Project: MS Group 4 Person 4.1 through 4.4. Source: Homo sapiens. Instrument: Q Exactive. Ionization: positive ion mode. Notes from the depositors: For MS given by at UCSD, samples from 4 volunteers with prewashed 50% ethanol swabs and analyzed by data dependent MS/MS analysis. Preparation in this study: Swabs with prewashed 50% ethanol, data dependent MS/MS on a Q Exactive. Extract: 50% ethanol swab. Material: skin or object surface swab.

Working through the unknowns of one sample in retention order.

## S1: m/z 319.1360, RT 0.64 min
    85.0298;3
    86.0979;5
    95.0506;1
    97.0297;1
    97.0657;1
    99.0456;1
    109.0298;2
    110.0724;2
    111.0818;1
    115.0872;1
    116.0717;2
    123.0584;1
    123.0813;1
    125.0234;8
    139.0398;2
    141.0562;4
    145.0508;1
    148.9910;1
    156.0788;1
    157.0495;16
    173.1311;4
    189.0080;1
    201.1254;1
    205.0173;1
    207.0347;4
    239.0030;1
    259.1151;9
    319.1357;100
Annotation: Losses from the precursor: C2H4O2 to 259.1151. Small ions: 125.0234 C6H5O3+, 115.0872 C5H11N2O+.

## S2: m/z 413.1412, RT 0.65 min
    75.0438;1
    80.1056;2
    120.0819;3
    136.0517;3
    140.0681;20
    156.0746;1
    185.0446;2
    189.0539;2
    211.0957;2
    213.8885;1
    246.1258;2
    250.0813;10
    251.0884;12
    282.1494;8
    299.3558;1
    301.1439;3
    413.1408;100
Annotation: Losses from the precursor: C6H10O5 to 251.0884. Small ions: 75.0438 C3H7O2+.

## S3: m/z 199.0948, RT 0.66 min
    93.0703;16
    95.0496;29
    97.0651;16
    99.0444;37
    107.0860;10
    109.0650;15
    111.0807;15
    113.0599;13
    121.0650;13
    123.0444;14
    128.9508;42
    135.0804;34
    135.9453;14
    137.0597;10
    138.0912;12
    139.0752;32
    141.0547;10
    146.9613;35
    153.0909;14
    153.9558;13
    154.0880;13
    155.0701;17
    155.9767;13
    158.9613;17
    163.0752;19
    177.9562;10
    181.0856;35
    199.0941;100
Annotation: Ion formula C8H16NaO4+; adduct and structure open. Another ion of the same compound would help confirm this.

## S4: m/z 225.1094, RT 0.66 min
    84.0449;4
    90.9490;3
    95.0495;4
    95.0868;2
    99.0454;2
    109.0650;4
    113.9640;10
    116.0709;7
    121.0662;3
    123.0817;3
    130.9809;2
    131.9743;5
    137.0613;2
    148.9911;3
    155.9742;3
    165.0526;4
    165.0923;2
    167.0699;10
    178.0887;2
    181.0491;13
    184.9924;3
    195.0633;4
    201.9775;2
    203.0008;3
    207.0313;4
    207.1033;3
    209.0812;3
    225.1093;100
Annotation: C10H18NaO4+; most likely C10H18O4 as [M+Na]+. No structure assigned.

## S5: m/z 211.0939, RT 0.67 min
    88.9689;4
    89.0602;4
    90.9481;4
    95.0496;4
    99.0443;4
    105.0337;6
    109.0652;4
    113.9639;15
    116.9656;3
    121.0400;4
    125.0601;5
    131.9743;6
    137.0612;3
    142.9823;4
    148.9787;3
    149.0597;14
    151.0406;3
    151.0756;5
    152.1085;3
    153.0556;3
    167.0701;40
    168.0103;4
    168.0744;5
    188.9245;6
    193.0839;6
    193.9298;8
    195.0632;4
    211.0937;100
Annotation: Ion formula C9H16NaO4+; adduct and structure open. Another ion of the same compound would help confirm this.

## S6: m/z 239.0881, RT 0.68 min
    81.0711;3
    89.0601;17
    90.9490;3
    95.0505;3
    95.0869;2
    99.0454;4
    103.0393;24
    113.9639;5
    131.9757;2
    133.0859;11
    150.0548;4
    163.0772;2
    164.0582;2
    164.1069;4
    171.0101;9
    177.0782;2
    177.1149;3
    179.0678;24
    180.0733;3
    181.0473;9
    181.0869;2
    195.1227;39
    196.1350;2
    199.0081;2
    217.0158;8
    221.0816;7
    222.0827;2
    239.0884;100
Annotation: Best ion formula, uncertain: C10H16NaO5+. The call may need more than this one scan.
Peaks: 89.0601 C4H9O2+; 103.0393 C4H7O3+; 133.0859 C6H13O3+; 179.0678 C8H12NaO3+ loss of C2H4O2; 181.0473 C7H10NaO4+ loss of C3H6O; 181.0869 C10H13O3+ loss of H3NaO2; 239.0884 C10H16NaO5+ precursor

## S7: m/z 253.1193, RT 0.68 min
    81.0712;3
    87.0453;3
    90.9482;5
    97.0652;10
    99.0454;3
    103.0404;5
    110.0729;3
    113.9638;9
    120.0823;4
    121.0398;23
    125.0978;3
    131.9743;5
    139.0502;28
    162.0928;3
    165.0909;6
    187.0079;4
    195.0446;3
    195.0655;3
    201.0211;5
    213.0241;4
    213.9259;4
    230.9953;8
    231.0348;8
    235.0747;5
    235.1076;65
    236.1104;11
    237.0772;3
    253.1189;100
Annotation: Best ion formula, uncertain: C12H17N2O4+.
Peaks: 97.0652 C6H9O+; 121.0398 C6H5N2O+; 139.0502 C6H7N2O2+; 165.0909 C10H13O2+ loss of C2H4N2O2; 195.0655 C10H11O4+ loss of C2H6N2; 235.1076 C12H15N2O3+ loss of H2O; 253.1189 C12H17N2O4+ precursor

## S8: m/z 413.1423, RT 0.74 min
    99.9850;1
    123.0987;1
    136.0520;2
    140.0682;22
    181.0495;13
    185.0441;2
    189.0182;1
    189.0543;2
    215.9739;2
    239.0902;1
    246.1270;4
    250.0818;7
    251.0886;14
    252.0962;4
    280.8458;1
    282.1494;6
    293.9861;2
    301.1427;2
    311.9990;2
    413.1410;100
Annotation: C17H26NaO10+; most likely C17H26O10 as [M+Na]+. No structure assigned.
Peaks: 181.0495 C9H9O4+; 185.0441 C8H9O5+; 189.0543 C11H9O3+; 250.0818 C11H15NaO5+•; 251.0886 C11H16NaO5+; 413.1410 C17H26NaO10+ precursor
Structure candidates for C17H26O10 [M+Na]+, most likely first: COc1cc(CC(O)CO)cc(OC)c1OC1OC(CO)C(O)C(O)C1O (50%); other (50%)

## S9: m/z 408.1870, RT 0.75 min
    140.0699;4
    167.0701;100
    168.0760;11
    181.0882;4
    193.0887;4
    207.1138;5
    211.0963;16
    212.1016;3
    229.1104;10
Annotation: [M+NH4]+ of C17H26O10; a weak lead is COc1cc(CC(O)CO)cc(OC)c1OC1OC(CO)C(O)C(O)C1O or something close to it.
Peaks: 167.0701 C9H11O3+; 211.0963 C11H15O4+; 229.1104 C14H15NO2+•
Structure candidates for C17H26O10 [M+NH4]+, most likely first: COc1cc(CC(O)CO)cc(OC)c1OC1OC(CO)C(O)C(O)C1O (53%); Todatriol glucoside, COc1cc(CC(O)COC2OC(CO)C(O)C(O)C2O)cc(O)c1OC (10%); COc1cc(CC(O)COC2OC(CO)C(O)C(O)C2O)cc(OC)c1O (6%); other (31%)

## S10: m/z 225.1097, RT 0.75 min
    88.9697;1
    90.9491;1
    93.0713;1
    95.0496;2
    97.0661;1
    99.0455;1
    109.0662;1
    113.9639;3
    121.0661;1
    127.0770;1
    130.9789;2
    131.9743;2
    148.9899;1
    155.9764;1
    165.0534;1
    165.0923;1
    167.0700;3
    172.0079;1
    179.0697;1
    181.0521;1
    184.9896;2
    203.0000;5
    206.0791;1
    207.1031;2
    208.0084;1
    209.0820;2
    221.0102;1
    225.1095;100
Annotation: Best ion formula, uncertain: C10H18NaO4+. A better scan would help confirm this.

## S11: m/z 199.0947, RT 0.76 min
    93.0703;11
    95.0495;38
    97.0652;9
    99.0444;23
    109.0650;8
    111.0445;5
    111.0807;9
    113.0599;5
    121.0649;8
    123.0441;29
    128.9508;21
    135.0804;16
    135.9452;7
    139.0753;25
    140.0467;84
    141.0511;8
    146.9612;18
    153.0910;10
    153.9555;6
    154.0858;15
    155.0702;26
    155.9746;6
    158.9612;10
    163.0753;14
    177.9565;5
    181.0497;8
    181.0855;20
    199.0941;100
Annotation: Best ion formula, uncertain: C8H16NaO4+. Another ion of the same compound would help confirm this.

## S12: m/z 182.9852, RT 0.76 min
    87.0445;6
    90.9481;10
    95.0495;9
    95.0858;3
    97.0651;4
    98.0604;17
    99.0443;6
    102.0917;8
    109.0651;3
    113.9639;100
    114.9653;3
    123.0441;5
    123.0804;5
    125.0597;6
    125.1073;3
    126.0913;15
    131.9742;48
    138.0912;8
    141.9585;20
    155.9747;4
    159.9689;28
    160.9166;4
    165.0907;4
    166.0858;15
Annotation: Probably not a sample metabolite as such: iron adduct ion, FeC5H7N2O2+. A better scan would help confirm this.

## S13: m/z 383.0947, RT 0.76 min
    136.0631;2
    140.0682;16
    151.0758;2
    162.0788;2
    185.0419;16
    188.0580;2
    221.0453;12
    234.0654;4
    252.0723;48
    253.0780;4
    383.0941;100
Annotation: Best ion formula, uncertain: C15H20NaO10+.

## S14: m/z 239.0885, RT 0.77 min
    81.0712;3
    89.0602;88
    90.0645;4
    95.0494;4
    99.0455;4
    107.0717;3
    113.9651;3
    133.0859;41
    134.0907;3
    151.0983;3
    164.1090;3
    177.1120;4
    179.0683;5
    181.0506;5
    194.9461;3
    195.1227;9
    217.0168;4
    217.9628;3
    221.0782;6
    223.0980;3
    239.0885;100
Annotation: Best ion formula, uncertain: C10H16NaO5+. Another ion of the same compound would help confirm this.
Peaks: 89.0602 C4H9O2+; 95.0494 C6H7O+; 133.0859 C6H13O3+; 179.0683 C8H12NaO3+ loss of C2H4O2; 221.0782 C10H14NaO4+ loss of H2O; 239.0885 C10H16NaO5+ precursor

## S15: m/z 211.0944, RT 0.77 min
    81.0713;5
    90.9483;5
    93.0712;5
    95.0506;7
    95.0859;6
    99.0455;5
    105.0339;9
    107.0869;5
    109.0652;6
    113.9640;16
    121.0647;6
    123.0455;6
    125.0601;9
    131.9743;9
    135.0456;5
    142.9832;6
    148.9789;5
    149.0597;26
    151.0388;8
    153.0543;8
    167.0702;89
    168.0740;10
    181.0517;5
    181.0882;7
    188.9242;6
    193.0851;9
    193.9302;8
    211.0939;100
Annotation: Losses from the precursor: H2O to 193.0851. Small ions: 153.0543 C8H9O3+, 95.0859 C7H11+.

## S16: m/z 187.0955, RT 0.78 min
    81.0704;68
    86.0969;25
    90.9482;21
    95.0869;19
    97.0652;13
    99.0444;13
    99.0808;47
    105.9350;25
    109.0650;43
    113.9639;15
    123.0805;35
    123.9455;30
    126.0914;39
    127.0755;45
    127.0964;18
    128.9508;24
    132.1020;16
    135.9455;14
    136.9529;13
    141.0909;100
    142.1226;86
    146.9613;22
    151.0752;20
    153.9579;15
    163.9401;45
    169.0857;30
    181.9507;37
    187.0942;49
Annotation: Losses from the precursor: H2O to 169.0857, CH2O2 to 141.0909, C2H4O2 to 127.0755, CH2O2 + H2O to 123.0805. Small ions: 141.0909 C8H13O2+, 127.0755 C7H11O2+, 126.0914 C7H12NO+, 123.0805 C8H11O+, 109.0650 C7H9O+, 99.0808 C6H11O+, 99.0444 C5H7O2+, 97.0652 C6H9O+, 81.0704 C6H9+.

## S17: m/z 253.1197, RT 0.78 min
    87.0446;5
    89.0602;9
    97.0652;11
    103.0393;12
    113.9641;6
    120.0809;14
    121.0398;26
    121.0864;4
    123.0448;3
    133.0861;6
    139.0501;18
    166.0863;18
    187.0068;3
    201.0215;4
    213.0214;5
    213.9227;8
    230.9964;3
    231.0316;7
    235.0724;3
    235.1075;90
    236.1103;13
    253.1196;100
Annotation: Small ions: 139.0501 C6H7N2O2+, 133.0861 C6H13O3+, 120.0809 C8H10N+, 103.0393 C4H7O3+, 97.0652 C6H9O+, 89.0602 C4H9O2+, 87.0446 C4H7O2+. Commonly read as 120.0809 (phenylalanine immonium), though other structures fit.

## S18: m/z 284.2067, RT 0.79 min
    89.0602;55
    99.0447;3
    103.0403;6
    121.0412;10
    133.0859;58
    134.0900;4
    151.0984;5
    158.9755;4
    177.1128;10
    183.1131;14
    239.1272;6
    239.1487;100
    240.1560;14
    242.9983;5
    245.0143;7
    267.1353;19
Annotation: C12H30NO6+; most likely C12H26O6 as [M+NH4]+. No structure assigned. Likely class: Organooxygen compounds. A better scan would help confirm this.
Peaks: 89.0602 C4H9O2+; 133.0859 C6H13O3+; 239.1487 C10H23O6+ loss of C2H7N
Structure candidates for C12H26O6 [M+NH4]+, most likely first: 3,6,9,12,15-Pentaoxaheptadecan-1-ol, CCOCCOCCOCCOCCOCCO (49%); other (51%)

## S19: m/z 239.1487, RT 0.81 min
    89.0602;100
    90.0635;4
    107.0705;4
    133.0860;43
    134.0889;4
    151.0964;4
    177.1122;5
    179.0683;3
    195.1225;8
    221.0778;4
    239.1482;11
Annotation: Tentatively pentaethylene glycol, OCCOCCOCCOCCOCCO (C10H22O6, [M+H]+). Likely class: Organooxygen compounds.
Peaks: 89.0602 C4H9O2+; 133.0860 C6H13O3+; 177.1122 C8H17O4+ loss of C2H6O2; 195.1225 C8H19O5+ loss of C2H4O; 239.1482 C10H23O6+ precursor
Structure candidates for C10H22O6 [M+H]+, most likely first: pentaethylene glycol, OCCOCCOCCOCCOCCO (60%); other (40%)
